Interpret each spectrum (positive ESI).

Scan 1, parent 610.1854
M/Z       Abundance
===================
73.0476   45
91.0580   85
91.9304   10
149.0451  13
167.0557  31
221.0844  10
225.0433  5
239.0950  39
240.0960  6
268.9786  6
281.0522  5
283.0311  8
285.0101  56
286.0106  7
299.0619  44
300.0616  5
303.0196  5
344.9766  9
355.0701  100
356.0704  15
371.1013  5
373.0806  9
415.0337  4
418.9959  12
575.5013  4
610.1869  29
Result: Likely siloxane background ion. Confidence 0.95. Elutes at 13.8 min.

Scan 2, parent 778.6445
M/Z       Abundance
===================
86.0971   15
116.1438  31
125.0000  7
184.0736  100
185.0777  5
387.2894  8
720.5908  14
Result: Fragments with one fitting formula: 116.1438 C7H18N+, 86.0971 C5H12N+. No formula scored well. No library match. Elutes at 13.5 min.

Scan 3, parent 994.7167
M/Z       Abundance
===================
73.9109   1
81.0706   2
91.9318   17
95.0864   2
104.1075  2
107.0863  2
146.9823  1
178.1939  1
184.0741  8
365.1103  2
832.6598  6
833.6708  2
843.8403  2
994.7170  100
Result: Fragments with one fitting formula: 107.0863 C8H11+, 104.1075 C5H14NO+, 95.0864 C7H11+, 81.0706 C6H9+. No formula scored well. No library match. Elutes at 13.8 min.

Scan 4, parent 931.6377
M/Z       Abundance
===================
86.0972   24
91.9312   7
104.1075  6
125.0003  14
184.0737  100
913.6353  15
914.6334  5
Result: Losses from the precursor: H2O to 913.6353. Fragments with one fitting formula: 104.1075 C5H14NO+, 86.0972 C5H12N+. No formula scored well. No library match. Elutes at 13.7 min.

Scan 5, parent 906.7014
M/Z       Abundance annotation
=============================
86.0971   17        C5H12N+
91.9304   5
125.0002  9         C2H6O4P+
184.0737  100       C5H15NO4P+
848.6530  12        C50H91NO7P+ loss of C3H6O
849.6622  5
Result: Tentative composition C53H97NO8P+. Elutes at 13.7 min.

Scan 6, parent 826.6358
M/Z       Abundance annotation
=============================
86.0972   21        C5H12N+
125.0002  10        C2H6O4P+
184.0737  100       C5H15NO4P+
185.0773  7
Result: Tentative composition C47H89NO8P+. Likely class: Glycerophospholipids. Confidence 0.87. Elutes at 13.6 min.

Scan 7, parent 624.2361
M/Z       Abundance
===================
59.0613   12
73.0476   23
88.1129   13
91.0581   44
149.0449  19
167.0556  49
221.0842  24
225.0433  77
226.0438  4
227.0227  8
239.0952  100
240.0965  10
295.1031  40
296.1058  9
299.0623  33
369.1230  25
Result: Likely siloxane background ion. Confidence 0.95. Elutes at 13.6 min.

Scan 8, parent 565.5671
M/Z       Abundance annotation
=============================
281.2953  25        C18H37N2+
282.2793  100       C18H36NO+
283.2849  8
299.3058  14        C18H39N2O+
309.3265  23        C20H41N2+
310.3103  94        C20H40NO+
311.3152  11
327.3380  10        C20H43N2O+
565.5676  39        precursor
Result: Likely N-[2-(hexadecanoylamino)ethyl]octadecanamide, CCCCCCCCCCCCCCCCCC(=O)NCCNC(=O)CCCCCCCCCCCCCCC or a close isomer (C36H72N2O2, [M+H]+). Likely class: Fatty Acyls. Confidence 0.73. Elutes at 13.8 min.
Possible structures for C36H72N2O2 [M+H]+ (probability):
  N-[2-(hexadecanoylamino)ethyl]octadecanamide, CCCCCCCCCCCCCCCCCC(=O)NCCNC(=O)CCCCCCCCCCCCCCC: 0.73
  none of these: 0.27

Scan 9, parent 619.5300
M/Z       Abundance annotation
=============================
55.0552   17        C4H7+
57.0345   7         C3H5O+
57.0708   17        C4H9+
67.0551   52        C5H7+
69.0707   50        C5H9+
71.0863   7         C5H11+
79.0551   22        C6H7+
81.0706   78        C6H9+
83.0500   5         C5H7O+
83.0863   48        C6H11+
85.1019   7         C6H13+
88.1128   6
91.0549   14        C7H7+
93.0706   28        C7H9+
95.0861   78        C7H11+
97.0652   6         C6H9O+
97.1016   31        C7H13+
105.0705  8         C8H9+
107.0857  32        C8H11+
109.1018  47        C8H13+
111.1174  7         C8H15+
119.0861  15        C9H11+
121.1015  37        C9H13+
123.1174  23        C9H15+
133.1013  16        C10H13+
135.1174  24        C10H15+
137.1324  7         C10H17+
147.1175  12        C11H15+
149.1327  14        C11H17+
337.2742  25        C21H37O3+
339.2912  34        C21H39O3+
527.4858  16        C36H63O2+ loss of C3H8O3
545.4910  8
601.5199  82        C39H69O4+ loss of H2O
602.5227  19
619.5311  100       precursor
Result: Likely formula C39H70O5 ([M+H]+, ion C39H71O5+). Confidence 0.82. Elutes at 13.6 min.

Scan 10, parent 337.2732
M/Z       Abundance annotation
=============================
55.0551   12        C4H7+
57.0344   10        C3H5O+
57.0706   3         C4H9+
59.0501   4         C3H7O+
59.0613   17
67.0550   29        C5H7+
69.0707   21        C5H9+
78.0436   2
79.0550   9         C6H7+
80.9202   2
81.0707   44        C6H9+
83.0863   16        C6H11+
90.0622   2
91.9311   9
93.0705   11        C7H9+
95.0862   41        C7H11+
97.1018   4         C7H13+
103.0757  9         C5H11O2+
105.0705  4         C8H9+
107.0861  9         C8H11+
109.1021  19        C8H13+
111.0621  2
119.0856  3         C9H11+
121.1013  3         C9H13+
123.1168  8         C9H15+
133.1017  4         C10H13+
135.1174  3         C10H15+
137.1328  2         C10H17+
149.1321  2         C11H17+ loss of C10H20O3
337.2740  100       precursor
Result: Tentatively the lipid MG 18:2 (C21H38O4, [M+H-H2O]+). Confidence 0.65. Elutes at 13.6 min.

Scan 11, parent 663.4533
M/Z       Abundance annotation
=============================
57.0708   22        C4H9+
67.0551   22        C5H7+
69.0706   13        C5H9+
79.0551   4         C6H7+
81.0706   22        C6H9+
83.0862   11        C6H11+
91.9335   15
93.0704   9         C7H9+
95.0863   21        C7H11+
109.1016  12        C8H13+
135.1172  8         C10H15+
147.1174  7         C11H15+
327.0782  48        C18H16O4P+
328.0832  8
337.2744  22
365.3073  18
366.3083  9
383.1414  51        C22H24O4P+
384.1432  5
439.2034  50        C26H32O4P+
495.2666  100       C30H40O4P+ loss of C12H24
496.2697  21
551.3308  30        C34H48O4P+ loss of C8H16
552.3334  9
607.3925  39        C38H56O4P+ loss of C4H8
608.3967  14
627.5359  8
628.5359  8
645.5423  6
646.5466  4
663.4531  42        precursor
Result: Tentatively Tris(2,4-di-tert-butylphenyl)phosphate, CC(C)(C)c1ccc(OP(=O)(Oc2ccc(C(C)(C)C)cc2C(C)(C)C)Oc2ccc(C(C)(C)C)cc2C(C)(C)C)c(C(C)(C)C)c1 (C42H63O4P, [M+H]+). Likely class: Organic phosphoric acids and derivatives. Confidence 0.55. Elutes at 13.7 min.
Possible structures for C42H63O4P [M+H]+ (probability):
  Tris(2,4-di-tert-butylphenyl)phosphate, CC(C)(C)c1ccc(OP(=O)(Oc2ccc(C(C)(C)C)cc2C(C)(C)C)Oc2ccc(C(C)(C)C)cc2C(C)(C)C)c(C(C)(C)C)c1: 0.55
  tris(3,4-ditert-butylphenyl) phosphate, CC(C)(C)c1ccc(OP(=O)(Oc2ccc(C(C)(C)C)c(C(C)(C)C)c2)Oc2ccc(C(C)(C)C)c(C(C)(C)C)c2)cc1C(C)(C)C: 0.05
  tris(2,6-ditert-butylphenyl) phosphate, CC(C)(C)c1cccc(C(C)(C)C)c1OP(=O)(Oc1c(C(C)(C)C)cccc1C(C)(C)C)Oc1c(C(C)(C)C)cccc1C(C)(C)C: 0.04
  none of these: 0.36

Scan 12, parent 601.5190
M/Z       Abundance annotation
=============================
55.0551   7         C4H7+
57.0708   26        C4H9+
67.0551   33        C5H7+
69.0707   23        C5H9+
71.0864   13        C5H11+
79.0551   13        C6H7+
81.0707   42        C6H9+
83.0863   19        C6H11+
85.1021   10        C6H13+
91.0548   3         C7H7+
91.9281   3
91.9343   7
93.0705   12        C7H9+
95.0862   50        C7H11+
97.1016   8         C7H13+
107.0861  7         C8H11+
109.1017  28        C8H13+
121.1016  14        C9H13+
123.1170  10        C9H15+
127.1123  13        C8H15O+
133.1019  2         C10H13+
135.1173  7         C10H15+
149.1329  5         C11H17+
155.1426  2         C10H19O+
262.2529  2
327.2533  14        C19H35O4+
328.2571  3
383.3179  11        C23H43O4+
384.3197  5
411.3489  10        C25H47O4+ loss of C14H22
412.3498  6
439.3802  16        C27H51O4+ loss of C12H18
440.3829  12
601.5192  100       precursor
Result: Likely formula C39H70O5 ([M+H-H2O]+, ion C39H69O4+). Likely class: Glycerolipids. Confidence 0.87. Elutes at 13.7 min.

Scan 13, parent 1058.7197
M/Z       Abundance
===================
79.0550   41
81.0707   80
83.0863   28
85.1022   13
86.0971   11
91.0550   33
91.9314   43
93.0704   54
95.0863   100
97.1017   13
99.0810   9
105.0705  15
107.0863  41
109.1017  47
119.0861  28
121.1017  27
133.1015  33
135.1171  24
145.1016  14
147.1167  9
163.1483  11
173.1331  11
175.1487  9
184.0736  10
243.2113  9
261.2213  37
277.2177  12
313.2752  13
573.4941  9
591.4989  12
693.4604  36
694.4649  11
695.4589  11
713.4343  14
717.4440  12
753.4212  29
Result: Fragments with one fitting formula: 173.1331 C13H17+, 145.1016 C11H13+, 135.1171 C10H15+, 133.1015 C10H13+, 121.1017 C9H13+, 119.0861 C9H11+, 109.1017 C8H13+, 107.0863 C8H11+, 105.0705 C8H9+, 97.1017 C7H13+, 95.0863 C7H11+, 93.0704 C7H9+, 91.0550 C7H7+, 86.0971 C5H12N+, 85.1022 C6H13+, 83.0863 C6H11+, 81.0707 C6H9+, 79.0550 C6H7+. Often a marker: 91.0550 (benzyl or tropylium); isomers are possible. No formula scored well. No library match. Elutes at 13.9 min.

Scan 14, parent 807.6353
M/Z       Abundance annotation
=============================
59.0613   9         C2H7N2+
60.0817   4         C3H10N+
71.0737   5
81.0707   4         C6H9+
86.0972   56        C5H12N+
91.9289   4
95.0861   5         C7H11+
125.0002  11
146.9821  44
184.0737  100
185.0772  5
624.5709  36
625.5836  8
748.5596  12        C42H80NNaO6P+ loss of C3H9N
807.6389  35        precursor
Result: Tentative composition C45H89N2NaO6P+. Confidence 0.77. Elutes at 13.8 min.

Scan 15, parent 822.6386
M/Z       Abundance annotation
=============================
60.0816   4         C3H10N+
86.0971   24        C5H12N+
125.0001  11        C2H6O4P+
146.9819  4
184.0736  100       C5H15NO4P+
185.0772  5
822.6398  10        precursor
Result: Likely the lipid PC O-40:5 (C48H88NO7P, [M+H]+). Confidence 0.89. Elutes at 13.8 min.

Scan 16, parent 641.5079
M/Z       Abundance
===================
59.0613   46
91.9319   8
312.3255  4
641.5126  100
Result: Tentative composition C39H70NaO5+. Another ion of the same compound would help confirm this. Elutes at 13.6 min.

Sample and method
Species: Homo sapiens
MS platform: Q-Exactive
Preparation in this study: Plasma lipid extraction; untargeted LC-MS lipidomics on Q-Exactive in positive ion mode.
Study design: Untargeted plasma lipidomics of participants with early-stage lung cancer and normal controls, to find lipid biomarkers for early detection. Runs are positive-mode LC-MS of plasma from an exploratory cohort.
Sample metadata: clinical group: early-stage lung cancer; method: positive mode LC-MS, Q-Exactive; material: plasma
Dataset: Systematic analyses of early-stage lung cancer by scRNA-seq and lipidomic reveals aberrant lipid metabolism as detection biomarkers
